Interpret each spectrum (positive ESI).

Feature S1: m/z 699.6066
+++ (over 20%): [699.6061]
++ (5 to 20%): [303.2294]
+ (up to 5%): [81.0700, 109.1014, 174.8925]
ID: [M+Na]+ of C47H80O2; probably SE 29:1/18:2, CCCCCC=CCC=CCCCCCCCC(=O)OC1CCC2(C)C(=CCC3C2CCC2(C)C(C(C)CCC(CC)C(C)C)CCC32)C1 or a near isomer. Another ion of the same compound would help confirm this. Eluted at 639 s. Energy setting: 30.
Peak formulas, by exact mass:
81.0700 C6H9+
109.1014 C8H13+
303.2294 C18H32NaO2+
699.6061 C47H80NaO2+ (precursor)

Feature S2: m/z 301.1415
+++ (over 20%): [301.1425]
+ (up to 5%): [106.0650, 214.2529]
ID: Ion formula C16H22NaO4+; adduct and structure open. Another ion of the same compound would help confirm this. Eluted at 640 s. Energy setting: 30.

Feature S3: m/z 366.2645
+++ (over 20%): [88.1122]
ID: Ion formula probably C21H36NO4+. Eluted at 637 s. Energy setting: 30.
Peak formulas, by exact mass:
88.1122 C5H14N+

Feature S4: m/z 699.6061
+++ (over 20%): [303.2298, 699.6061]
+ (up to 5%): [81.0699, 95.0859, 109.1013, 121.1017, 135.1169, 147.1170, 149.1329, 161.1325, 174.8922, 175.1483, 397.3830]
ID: [M+Na]+ of C47H80O2; probably SE 29:1/18:2, CCCCCC=CCC=CCCCCCCCC(=O)OC1CCC2(C)C(=CCC3C2CCC2(C)C(C(C)CCC(CC)C(C)C)CCC32)C1 or a near isomer. Eluted at 641 s. Energy setting: 30.
Ranked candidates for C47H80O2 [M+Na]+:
0.80 SE 29:1/18:2, CCCCCC=CCC=CCCCCCCCC(=O)OC1CCC2(C)C(=CCC3C2CCC2(C)C(C(C)CCC(CC)C(C)C)CCC32)C1
0.20 none of these
Peak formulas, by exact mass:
81.0699 C6H9+
95.0859 C7H11+
109.1013 C8H13+
135.1169 C10H15+
147.1170 C11H15+
149.1329 C11H17+
161.1325 C12H17+
175.1483 C13H19+
303.2298 C18H32NaO2+
397.3830 C29H49+
699.6061 C47H80NaO2+ (precursor)

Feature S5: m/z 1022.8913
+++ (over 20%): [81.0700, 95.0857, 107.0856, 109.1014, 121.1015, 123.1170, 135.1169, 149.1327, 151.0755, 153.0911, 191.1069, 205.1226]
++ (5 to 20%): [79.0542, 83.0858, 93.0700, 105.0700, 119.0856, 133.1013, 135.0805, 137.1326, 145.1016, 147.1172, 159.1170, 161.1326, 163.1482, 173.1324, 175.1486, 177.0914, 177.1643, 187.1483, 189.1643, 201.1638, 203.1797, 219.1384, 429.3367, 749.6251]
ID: Small ions: 173.1324 C13H17+, 163.1482 C12H19+, 161.1326 C12H17+, 159.1170 C12H15+, 153.0911 C9H13O2+, 151.0755 C9H11O2+, 149.1327 C11H17+, 147.1172 C11H15+, 145.1016 C11H13+, 137.1326 C10H17+, 135.1169 C10H15+, 135.0805 C9H11O+, 133.1013 C10H13+, 123.1170 C9H15+, 119.0856 C9H11+, 109.1014 C8H13+, 107.0856 C8H11+, 105.0700 C8H9+, 95.0857 C7H11+, 93.0700 C7H9+, 83.0858 C6H11+, 81.0700 C6H9+, 79.0542 C6H7+. Eluted at 642 s. Energy setting: 30.

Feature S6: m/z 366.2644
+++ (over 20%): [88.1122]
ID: Ion formula probably C21H36NO4+. Eluted at 642 s. Energy setting: 30.
Peak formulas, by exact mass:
88.1122 C5H14N+

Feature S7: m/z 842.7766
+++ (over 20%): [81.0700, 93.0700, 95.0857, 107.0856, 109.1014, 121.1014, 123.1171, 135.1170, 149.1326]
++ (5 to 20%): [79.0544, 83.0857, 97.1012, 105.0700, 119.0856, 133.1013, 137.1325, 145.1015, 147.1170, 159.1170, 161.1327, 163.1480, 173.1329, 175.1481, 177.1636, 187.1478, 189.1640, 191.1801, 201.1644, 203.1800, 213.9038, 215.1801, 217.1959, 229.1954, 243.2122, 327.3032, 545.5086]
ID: Ion formula probably C58H100NO2+. Eluted at 638 s. Energy setting: 30.
Peak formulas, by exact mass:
79.0544 C6H7+
81.0700 C6H9+
83.0857 C6H11+
93.0700 C7H9+
95.0857 C7H11+
97.1012 C7H13+
105.0700 C8H9+
107.0856 C8H11+
109.1014 C8H13+
119.0856 C9H11+
123.1171 C9H15+
133.1013 C10H13+
135.1170 C10H15+
137.1325 C10H17+
145.1015 C11H13+
147.1170 C11H15+
149.1326 C11H17+
159.1170 C12H15+
161.1327 C12H17+
163.1480 C12H19+
173.1329 C13H17+
175.1481 C13H19+
177.1636 C13H21+
187.1478 C14H19+
189.1640 C14H21+
191.1801 C14H23+
201.1644 C15H21+
203.1800 C15H23+
215.1801 C16H23+
217.1959 C16H25+
229.1954 C17H25+
545.5086 C40H65+

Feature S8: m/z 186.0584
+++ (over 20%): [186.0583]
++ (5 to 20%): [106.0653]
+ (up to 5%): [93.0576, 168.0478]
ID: Ion formula probably C8H12NO2S+. The call may need more than this one scan. Eluted at 641 s. Energy setting: 30.
Peak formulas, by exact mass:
93.0576 C6H7N+•
106.0653 C7H8N+ (CH4O2S lost)
168.0478 C8H10NOS+ (H2O lost)
186.0583 C8H12NO2S+ (precursor)

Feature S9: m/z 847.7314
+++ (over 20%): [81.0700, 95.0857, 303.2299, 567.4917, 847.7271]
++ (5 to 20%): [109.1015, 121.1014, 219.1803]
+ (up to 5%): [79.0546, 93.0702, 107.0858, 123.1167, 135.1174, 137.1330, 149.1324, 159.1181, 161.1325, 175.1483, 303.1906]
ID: Small ions: 109.1015 C8H13+, 95.0857 C7H11+, 81.0700 C6H9+. Eluted at 642 s. Energy setting: 30.

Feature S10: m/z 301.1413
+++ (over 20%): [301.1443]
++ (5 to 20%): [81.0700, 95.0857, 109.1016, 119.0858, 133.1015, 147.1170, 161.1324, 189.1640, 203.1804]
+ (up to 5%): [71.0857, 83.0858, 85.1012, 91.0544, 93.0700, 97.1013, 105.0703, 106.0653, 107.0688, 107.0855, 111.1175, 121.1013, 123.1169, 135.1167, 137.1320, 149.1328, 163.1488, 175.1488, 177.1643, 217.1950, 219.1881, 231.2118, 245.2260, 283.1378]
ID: Formula candidates: C16H22NaO4+ (score 0.23, explains 86%). Small ions: 163.1488 C12H19+, 161.1324 C12H17+, 149.1328 C11H17+, 147.1170 C11H15+, 135.1167 C10H15+, 133.1015 C10H13+, 123.1169 C9H15+, 119.0858 C9H11+, 111.1175 C8H15+, 109.1016 C8H13+, 107.0855 C8H11+, 106.0653 C7H8N+, 105.0703 C8H9+, 97.1013 C7H13+, 95.0857 C7H11+, 93.0700 C7H9+, 91.0544 C7H7+, 85.1012 C6H13+, 83.0858 C6H11+, 81.0700 C6H9+, 71.0857 C5H11+. Eluted at 643 s. Energy setting: 30.

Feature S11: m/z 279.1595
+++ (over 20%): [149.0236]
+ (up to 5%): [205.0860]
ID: [M+H]+ of C16H22O4; a weak lead is Dibutyl phthalate, CCCCOC(=O)c1ccccc1C(=O)OCCCC or something close to it. Eluted at 640 s. Energy setting: 30.
Ranked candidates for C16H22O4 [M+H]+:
0.47 Dibutyl phthalate, CCCCOC(=O)c1ccccc1C(=O)OCCCC
0.06 Diisobutyl phthalate, CC(C)COC(=O)c1ccccc1C(=O)OCC(C)C
0.05 Octyl hydrogen phthalate, CCCCCCCCOC(=O)c1ccccc1C(=O)O
0.42 none of these
Peak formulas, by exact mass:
149.0236 C8H5O3+

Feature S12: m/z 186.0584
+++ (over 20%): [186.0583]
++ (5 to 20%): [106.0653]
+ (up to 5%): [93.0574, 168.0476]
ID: Ion formula probably C8H12NO2S+. The call may need more than this one scan. Eluted at 635 s. Energy setting: 30.
Peak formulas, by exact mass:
93.0574 C6H7N+•
106.0653 C7H8N+ (CH4O2S lost)
168.0476 C8H10NOS+ (H2O lost)
186.0583 C8H12NO2S+ (precursor)

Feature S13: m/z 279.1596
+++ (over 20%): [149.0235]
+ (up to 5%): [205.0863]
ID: [M+H]+ of C16H22O4; a weak lead is Dibutyl phthalate, CCCCOC(=O)c1ccccc1C(=O)OCCCC or something close to it. Class: Benzene and substituted derivatives. Eluted at 638 s. Energy setting: 30.
Ranked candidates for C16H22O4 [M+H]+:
0.47 Dibutyl phthalate, CCCCOC(=O)c1ccccc1C(=O)OCCCC
0.06 Diisobutyl phthalate, CC(C)COC(=O)c1ccccc1C(=O)OCC(C)C
0.05 Octyl hydrogen phthalate, CCCCCCCCOC(=O)c1ccccc1C(=O)O
0.42 none of these
Peak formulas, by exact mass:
149.0235 C8H5O3+

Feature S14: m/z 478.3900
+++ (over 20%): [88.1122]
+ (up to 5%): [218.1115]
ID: Ion formula probably C29H52NO4+. Class: Steroids and steroid derivatives. Eluted at 636 s. Energy setting: 30.
Peak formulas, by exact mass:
88.1122 C5H14N+

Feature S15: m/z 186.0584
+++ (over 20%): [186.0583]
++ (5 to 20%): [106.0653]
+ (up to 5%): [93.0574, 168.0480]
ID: Ion formula probably C8H12NO2S+. The call may need more than this one scan. Eluted at 638 s. Energy setting: 30.
Peak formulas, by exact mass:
93.0574 C6H7N+•
106.0653 C7H8N+ (CH4O2S lost)
168.0480 C8H10NOS+ (H2O lost)
186.0583 C8H12NO2S+ (precursor)

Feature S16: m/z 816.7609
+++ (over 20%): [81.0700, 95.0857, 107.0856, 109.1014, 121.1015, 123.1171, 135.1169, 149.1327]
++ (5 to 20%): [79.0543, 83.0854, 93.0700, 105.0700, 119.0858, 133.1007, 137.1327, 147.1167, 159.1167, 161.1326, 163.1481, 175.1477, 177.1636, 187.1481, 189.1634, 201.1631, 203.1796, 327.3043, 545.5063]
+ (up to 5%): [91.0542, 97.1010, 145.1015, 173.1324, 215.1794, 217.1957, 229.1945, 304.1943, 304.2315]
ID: Small ions: 163.1481 C12H19+, 161.1326 C12H17+, 159.1167 C12H15+, 149.1327 C11H17+, 147.1167 C11H15+, 137.1327 C10H17+, 135.1169 C10H15+, 123.1171 C9H15+, 119.0858 C9H11+, 109.1014 C8H13+, 107.0856 C8H11+, 105.0700 C8H9+, 95.0857 C7H11+, 93.0700 C7H9+, 83.0854 C6H11+, 81.0700 C6H9+, 79.0543 C6H7+. Eluted at 640 s. Energy setting: 30.

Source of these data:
Organism: Arabidopsis thaliana
Mass spectrometer: Thermo Q Exactive HF hybrid Orbitrap
Method: lipidomics, CSH C18, positive mode
Material: plant tissue
Project: Arabidopsis Nit1 knockout metabolomics
Accession: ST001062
